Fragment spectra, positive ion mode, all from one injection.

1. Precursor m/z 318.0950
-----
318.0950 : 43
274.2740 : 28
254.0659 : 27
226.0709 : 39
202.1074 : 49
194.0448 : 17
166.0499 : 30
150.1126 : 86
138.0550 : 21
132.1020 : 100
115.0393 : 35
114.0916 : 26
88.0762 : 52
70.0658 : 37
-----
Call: C14H17NNaO6+; most likely C14H17NO6 as [M+Na]+. No structure assigned. This ion alone may not settle the call. Elutes at 557 s.

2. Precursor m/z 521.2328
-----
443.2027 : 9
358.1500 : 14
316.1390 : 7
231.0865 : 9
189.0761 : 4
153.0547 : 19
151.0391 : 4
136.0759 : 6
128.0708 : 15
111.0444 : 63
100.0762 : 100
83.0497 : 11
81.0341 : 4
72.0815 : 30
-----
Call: C22H37N2O12+; most likely C22H36N2O12 as [M+H]+. No structure assigned. Likely class: Carboxylic acids and derivatives. Elutes at 558 s.

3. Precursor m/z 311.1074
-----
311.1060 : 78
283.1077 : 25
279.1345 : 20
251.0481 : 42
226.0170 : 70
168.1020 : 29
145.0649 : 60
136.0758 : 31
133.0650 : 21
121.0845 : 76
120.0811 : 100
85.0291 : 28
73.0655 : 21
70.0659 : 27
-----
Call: Fragments with one fitting formula: 136.0758 C8H10NO+, 120.0811 C8H10N+, 85.0291 C4H5O2+, 73.0655 C4H9O+. Formula: undetermined. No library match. Elutes at 557 s.

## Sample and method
Organism listed for the study: Streptomyces
Mass spectrometer: Q Exactive
Run details: genotype: wild type; extract: methanol
Title: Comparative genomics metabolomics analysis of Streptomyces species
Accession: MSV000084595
